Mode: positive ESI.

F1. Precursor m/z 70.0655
ions = [(42.0340,4,"C2H4N+"),(43.0553,13,"C3H7+"),(55.9342,10),(68.0492,4),(70.0655,100,"C4H8N+ precursor")]
Annotation?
Tentative composition C4H8N+.

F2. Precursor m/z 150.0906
ions = [(41.0393,14,"C3H5+"),(51.0227,11,"C4H3+"),(65.0396,8,"C5H5+"),(66.0454,21),(77.0388,100,"C6H5+"),(79.0548,11,"C6H7+"),(91.0537,42,"C7H7+"),(93.0701,46,"C7H9+"),(94.0420,10,"C6H6O+•"),(94.0647,8,"C6H8N+"),(106.0661,10,"C7H8N+"),(119.0699,7),(120.0796,21,"C8H10N+"),(122.0952,9,"C8H12N+"),(134.0475,11),(135.0512,26),(135.0624,18),(150.0896,20,"C9H12NO+ precursor")]
Best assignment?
Likely formula C9H11NO ([M+H]+, ion C9H12NO+).
Possible structures for C9H11NO [M+H]+ (probability): 4-(Dimethylamino)benzaldehyde, CN(C)c1ccc(C=O)cc1: 0.13 | 3,4,5-trimethylpyridine-2-carbaldehyde, Cc1cnc(C=O)c(C)c1C: 0.06 | 3,5,6-trimethylpyridine-2-carbaldehyde, Cc1cc(C)c(C=O)nc1C: 0.05 | 4,5,6-trimethylpyridine-2-carbaldehyde, Cc1cc(C=O)nc(C)c1C: 0.03 | something else: 0.73

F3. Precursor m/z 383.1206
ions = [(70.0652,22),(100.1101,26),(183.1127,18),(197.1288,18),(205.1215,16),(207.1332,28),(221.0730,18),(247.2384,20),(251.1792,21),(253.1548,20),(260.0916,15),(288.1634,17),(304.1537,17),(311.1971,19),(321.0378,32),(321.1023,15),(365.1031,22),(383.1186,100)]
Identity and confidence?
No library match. No confident formula. By mass alone: 70.0652 C4H8N+.

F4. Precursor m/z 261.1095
ions = [(55.0547,32,"C4H7+"),(81.0713,34),(83.0492,61,"C5H7O+"),(109.0644,90,"C7H9O+"),(125.0599,66,"C7H9O2+"),(133.0651,33,"C9H9O+"),(137.0582,55),(139.0374,34),(141.0567,30),(149.0592,100,"C9H9O2+"),(153.0534,46,"C8H9O3+"),(165.0539,64,"C9H9O3+"),(167.0695,48,"C9H11O3+"),(205.0835,50,"C10H14NaO3+"),(215.1058,36),(233.1154,48,"C12H18NaO3+"),(243.0989,77,"C13H16NaO3+"),(261.1115,76,"C13H18NaO4+ precursor")]
What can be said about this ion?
Tentative composition C13H18NaO4+.

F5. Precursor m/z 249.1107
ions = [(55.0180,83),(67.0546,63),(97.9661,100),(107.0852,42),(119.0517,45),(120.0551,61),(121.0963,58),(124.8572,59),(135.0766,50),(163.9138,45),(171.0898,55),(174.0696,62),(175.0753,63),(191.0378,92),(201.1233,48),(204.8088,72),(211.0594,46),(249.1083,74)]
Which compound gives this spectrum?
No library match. No confident formula. By mass alone: 121.0963 C4H13N2O2+, 107.0852 C8H11+, 67.0546 C5H7+, 55.0180 C3H3O+.

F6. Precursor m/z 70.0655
ions = [(42.0343,28,"C2H4N+"),(43.0550,41,"C3H7+"),(43.0799,1),(44.0501,16,"C2H6N+"),(53.0374,7,"C4H5+"),(59.6772,4),(68.0502,44),(70.0656,100,"C4H8N+ precursor")]
Which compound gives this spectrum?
Likely formula C4H7N ([M+H]+, ion C4H8N+).
Possible structures for C4H7N [M+H]+ (probability): 1-Pyrroline, C1=NCCC1: 0.22 | something else: 0.78

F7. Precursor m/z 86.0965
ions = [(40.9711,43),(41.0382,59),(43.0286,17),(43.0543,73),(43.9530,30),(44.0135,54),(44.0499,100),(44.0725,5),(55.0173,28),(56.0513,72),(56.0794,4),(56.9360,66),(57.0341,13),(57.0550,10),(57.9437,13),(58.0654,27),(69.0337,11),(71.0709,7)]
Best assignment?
Tentative composition C5H12N+. This spectrum alone may not be enough to confirm it. Some main peaks are unassigned, so the spectrum may be mixed.

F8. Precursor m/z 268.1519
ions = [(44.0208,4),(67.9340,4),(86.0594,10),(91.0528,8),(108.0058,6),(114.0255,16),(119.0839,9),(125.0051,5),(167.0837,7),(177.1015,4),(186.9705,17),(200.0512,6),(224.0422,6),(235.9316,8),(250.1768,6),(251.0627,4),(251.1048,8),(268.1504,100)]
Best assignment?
The ion is C12H23NNaO4+. This ion alone may not settle the call.

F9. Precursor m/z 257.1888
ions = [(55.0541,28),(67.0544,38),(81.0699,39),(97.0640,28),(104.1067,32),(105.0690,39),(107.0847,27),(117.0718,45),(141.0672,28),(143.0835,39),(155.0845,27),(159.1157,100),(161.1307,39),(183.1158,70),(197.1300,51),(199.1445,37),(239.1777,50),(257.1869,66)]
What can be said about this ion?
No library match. No confident formula. Precursor loses H2O to 239.1777. By mass alone: 81.0699 C6H9+, 67.0544 C5H7+, 55.0541 C4H7+.

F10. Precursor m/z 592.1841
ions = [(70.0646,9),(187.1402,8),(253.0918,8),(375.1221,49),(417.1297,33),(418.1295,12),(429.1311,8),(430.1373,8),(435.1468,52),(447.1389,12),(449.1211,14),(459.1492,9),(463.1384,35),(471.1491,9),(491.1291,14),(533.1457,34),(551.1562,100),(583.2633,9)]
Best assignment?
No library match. No confident formula. Precursor loses C5H7NO3 to 463.1384. By mass alone: 70.0646 C4H8N+.

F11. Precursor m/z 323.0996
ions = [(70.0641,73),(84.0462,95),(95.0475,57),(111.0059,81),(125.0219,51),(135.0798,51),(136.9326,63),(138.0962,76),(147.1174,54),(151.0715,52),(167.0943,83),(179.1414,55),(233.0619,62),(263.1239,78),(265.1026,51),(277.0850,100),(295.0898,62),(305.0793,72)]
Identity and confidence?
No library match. No confident formula. By mass alone: 70.0641 C4H8N+.

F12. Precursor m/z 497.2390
ions = [(72.0810,3),(81.0702,6,"C6H9+"),(86.0973,2),(99.0804,3),(117.0685,2),(141.0158,3),(159.1152,4),(199.1464,8,"C15H19+"),(227.1413,22,"C16H19O+"),(239.1777,9,"C18H23+"),(245.1505,9),(257.1882,100,"C18H25O+"),(258.1911,7),(267.1694,4),(285.1825,45,"C19H25O2+"),(286.1863,5),(303.1944,68,"C19H27O3+"),(304.1942,5)]
What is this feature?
Likely formula C25H36O10 ([M+H]+, ion C25H37O10+).

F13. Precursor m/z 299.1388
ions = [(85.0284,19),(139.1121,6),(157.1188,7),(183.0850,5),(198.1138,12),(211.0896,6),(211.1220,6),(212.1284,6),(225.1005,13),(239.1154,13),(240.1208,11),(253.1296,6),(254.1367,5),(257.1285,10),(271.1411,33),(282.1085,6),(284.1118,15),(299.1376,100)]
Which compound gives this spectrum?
Likely formula C17H18N2O3 ([M+H]+, ion C17H19N2O3+).

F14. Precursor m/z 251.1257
ions = [(41.0393,5,"C3H5+"),(43.0177,10,"C2H3O+"),(71.0857,4),(81.0694,4),(88.9797,4),(97.0741,5),(109.0595,4),(120.0448,4),(121.0635,4),(123.0807,6,"C8H11O+"),(136.0508,4),(137.0596,100,"C8H9O2+"),(161.0933,5),(173.1262,5),(189.0901,10,"C12H13O2+"),(191.1084,11),(215.1032,11),(233.1120,4)]
Annotation?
Tentative composition C14H19O4+.

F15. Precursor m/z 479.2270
ions = [(74.0950,4),(115.9578,6),(159.1173,6,"C12H15+"),(161.1295,7),(171.1139,5),(199.1488,9,"C15H19+"),(211.1444,4),(227.1409,15,"C16H19O+"),(227.1732,4),(239.1776,27,"C18H23+"),(245.1513,5,"C16H21O2+"),(257.1876,100,"C18H25O+"),(258.1932,11),(285.1826,52,"C19H25O2+"),(286.1858,14),(303.1946,56,"C19H27O3+"),(374.7193,4),(385.0775,5)]
Annotation?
Tentative composition C25H35O9+.

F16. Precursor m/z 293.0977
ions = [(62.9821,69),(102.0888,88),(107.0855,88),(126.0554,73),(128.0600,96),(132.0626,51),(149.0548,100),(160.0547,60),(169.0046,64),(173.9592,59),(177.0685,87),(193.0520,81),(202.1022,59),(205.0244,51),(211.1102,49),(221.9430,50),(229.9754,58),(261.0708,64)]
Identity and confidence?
Tentative composition C10H17N2O8+. This spectrum alone may not be enough to confirm it.

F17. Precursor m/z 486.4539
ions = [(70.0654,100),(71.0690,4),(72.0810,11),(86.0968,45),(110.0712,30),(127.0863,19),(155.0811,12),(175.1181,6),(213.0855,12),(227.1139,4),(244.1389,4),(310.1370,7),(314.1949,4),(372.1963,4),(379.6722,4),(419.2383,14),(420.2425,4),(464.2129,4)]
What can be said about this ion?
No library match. Ranked ion formulas (unconfirmed): C29H60NO4+ (42% of fragment height). By mass alone: 86.0968 C5H12N+, 72.0810 C4H10N+, 70.0654 C4H8N+.

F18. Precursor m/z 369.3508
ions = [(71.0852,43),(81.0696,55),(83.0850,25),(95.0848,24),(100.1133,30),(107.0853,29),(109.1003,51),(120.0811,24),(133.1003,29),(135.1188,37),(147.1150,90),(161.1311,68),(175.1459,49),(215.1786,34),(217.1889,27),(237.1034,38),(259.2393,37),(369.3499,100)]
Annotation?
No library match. No confident formula. By mass alone: 120.0811 C8H10N+, 107.0853 C8H11+, 83.0850 C6H11+, 81.0696 C6H9+, 71.0852 C5H11+.

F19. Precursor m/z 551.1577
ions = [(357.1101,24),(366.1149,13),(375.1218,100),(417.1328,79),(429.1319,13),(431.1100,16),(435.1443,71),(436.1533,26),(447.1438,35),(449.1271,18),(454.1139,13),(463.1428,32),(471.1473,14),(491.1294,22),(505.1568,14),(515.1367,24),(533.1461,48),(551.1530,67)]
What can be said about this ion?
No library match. Ranked ion formulas (unconfirmed): C28H28N2O8P+ (89% of fragment height). Precursor loses H2O to 533.1461, 2 H2O to 515.1367.

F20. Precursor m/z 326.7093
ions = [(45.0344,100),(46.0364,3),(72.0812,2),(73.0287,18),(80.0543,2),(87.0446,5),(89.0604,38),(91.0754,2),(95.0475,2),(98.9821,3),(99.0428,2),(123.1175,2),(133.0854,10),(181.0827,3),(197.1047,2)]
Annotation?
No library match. No confident formula. By mass alone: 89.0604 C4H9O2+, 73.0287 C3H5O2+, 45.0344 C2H5O+.

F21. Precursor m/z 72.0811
ions = [(40.4050,3),(42.0344,55,"C2H4N+"),(44.0502,88,"C2H6N+"),(55.0545,100,"C4H7+"),(55.9354,19),(55.9571,4),(56.0494,42,"C3H6N+"),(57.0578,69),(57.4500,6),(72.0812,59,"C4H10N+ precursor")]
Which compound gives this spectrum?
Tentative composition C4H10N+.

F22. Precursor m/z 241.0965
ions = [(44.0500,10,"C2H6N+"),(121.0657,10,"C8H9O+"),(168.0782,9),(169.0863,12),(170.0920,31),(171.1050,9),(180.0774,9),(181.0871,14,"C13H11N+•"),(185.1050,12),(195.0887,9),(197.0702,15,"C12H9N2O+"),(198.0781,76,"C12H10N2O+•"),(208.0595,11),(211.0467,12),(212.0921,12),(213.1009,100,"C13H13N2O+"),(226.0718,81,"C13H10N2O2+•"),(241.0950,92,"C14H13N2O2+ precursor")]
What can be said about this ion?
Likely formula C14H12N2O2 ([M+H]+, ion C14H13N2O2+).

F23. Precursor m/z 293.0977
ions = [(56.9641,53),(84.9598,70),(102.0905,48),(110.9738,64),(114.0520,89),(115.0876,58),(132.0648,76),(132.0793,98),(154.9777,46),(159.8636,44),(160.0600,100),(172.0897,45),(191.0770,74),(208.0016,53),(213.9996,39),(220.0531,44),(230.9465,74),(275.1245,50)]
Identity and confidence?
Tentatively EDTA, O=C(O)CN(CCN(CC(=O)O)CC(=O)O)CC(=O)O or a related isomer (C10H16N2O8, [M+H]+). Some main peaks are unassigned, so the spectrum may be mixed.

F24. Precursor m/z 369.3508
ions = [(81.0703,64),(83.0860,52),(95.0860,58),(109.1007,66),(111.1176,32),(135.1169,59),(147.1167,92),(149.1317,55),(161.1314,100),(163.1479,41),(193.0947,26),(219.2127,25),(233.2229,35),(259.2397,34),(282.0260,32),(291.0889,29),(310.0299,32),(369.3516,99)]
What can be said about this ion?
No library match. No confident formula. By mass alone: 163.1479 C12H19+, 149.1317 C11H17+, 147.1167 C11H15+, 135.1169 C10H15+, 111.1176 C8H15+, 109.1007 C8H13+, 95.0860 C7H11+, 83.0860 C6H11+, 81.0703 C6H9+.

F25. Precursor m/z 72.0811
ions = [(42.0340,34,"C2H4N+"),(44.0501,98,"C2H6N+"),(55.0552,23,"C4H7+"),(55.9327,10),(55.9572,38),(56.0501,63,"C3H6N+"),(57.0580,100),(72.0813,15,"C4H10N+ precursor")]
Best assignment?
Tentative composition C4H10N+.

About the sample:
Organism: Homo sapiens
Acquired on: 6545 Q-TOF LC/MS
Data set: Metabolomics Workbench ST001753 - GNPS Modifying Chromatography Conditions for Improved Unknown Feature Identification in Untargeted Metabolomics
Tags: GNPS
